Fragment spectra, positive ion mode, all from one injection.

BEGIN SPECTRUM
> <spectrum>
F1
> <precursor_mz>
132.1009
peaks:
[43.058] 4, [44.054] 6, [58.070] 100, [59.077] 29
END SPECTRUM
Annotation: The ion is C6H14NO2+. This scan alone may not settle the call. Much of the strong signal is not assigned to this ion. RT = 252 s

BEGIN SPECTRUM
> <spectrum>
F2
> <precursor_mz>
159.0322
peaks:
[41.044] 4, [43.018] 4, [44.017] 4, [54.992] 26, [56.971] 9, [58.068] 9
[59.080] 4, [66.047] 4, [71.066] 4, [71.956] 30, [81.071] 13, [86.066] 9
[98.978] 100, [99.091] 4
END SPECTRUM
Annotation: Likely inorganic or metal-containing ion. (p = 0.80). RT = 260 s

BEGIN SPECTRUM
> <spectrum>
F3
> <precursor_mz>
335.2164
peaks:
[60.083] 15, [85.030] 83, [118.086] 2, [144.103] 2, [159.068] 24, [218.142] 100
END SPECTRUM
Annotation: Tentative formulas, best first: C15H31N2O6+ (score 0.64, explains 81%). The first would be C15H30N2O6 as [M+H]+. Under C15H31N2O6+: fragment formulas: 218.142 C10H20NO4+, 159.068 C7H11O4+, 85.030 C4H5O2+. RT = 260 s

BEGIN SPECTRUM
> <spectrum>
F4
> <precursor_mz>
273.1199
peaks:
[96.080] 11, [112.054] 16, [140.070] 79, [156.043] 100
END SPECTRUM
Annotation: Fragment formulas: 156.043 C8H7NNaO+, 140.070 C5H11NNaO2+. Tentative composition C13H18N2NaO3+. (p = 0.53). RT = 256 s

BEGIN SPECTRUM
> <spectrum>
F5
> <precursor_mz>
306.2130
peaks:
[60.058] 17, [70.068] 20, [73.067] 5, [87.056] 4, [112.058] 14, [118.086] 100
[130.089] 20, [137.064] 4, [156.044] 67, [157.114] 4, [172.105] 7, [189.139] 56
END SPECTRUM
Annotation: Low-mass fragments fit 118.086 C5H12NO2+, 73.067 C4H9O+. RT = 258 s

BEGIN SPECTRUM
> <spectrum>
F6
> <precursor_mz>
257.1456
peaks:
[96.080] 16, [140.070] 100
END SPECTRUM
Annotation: Tentative composition C10H22N2NaO4+. (p = 0.82). RT = 256 s

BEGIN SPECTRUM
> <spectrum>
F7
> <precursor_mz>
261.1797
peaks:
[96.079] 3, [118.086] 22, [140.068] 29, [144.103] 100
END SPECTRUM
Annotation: Assigned ions: 144.103 C7H14NO2+, 118.086 C5H12NO2+. Tentative composition C12H25N2O4+. (p = 0.68). RT = 256 s

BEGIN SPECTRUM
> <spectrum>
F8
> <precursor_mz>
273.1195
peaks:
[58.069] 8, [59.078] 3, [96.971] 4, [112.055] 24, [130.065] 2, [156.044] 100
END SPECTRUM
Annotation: Tentative formulas, best first: C15H17N2O3+ (score 0.11, explains 50%). RT = 253 s

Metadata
Organism: Haliotis discus hannai
Instrument: ABI Sciex 5600 TripleTOF
Material: hepatopancreas
Treatment: 31 °C acute heat for 3 hours
Acclimation: 30 °C for 62 days
Method: positive ion mode, HILIC
This injection: chromatography: HILIC; Acquity UPLC BEH Amide (100 x 2.1mm, 1.7µm); heat exposure: group H exposure to 31°C for 3hours
Project: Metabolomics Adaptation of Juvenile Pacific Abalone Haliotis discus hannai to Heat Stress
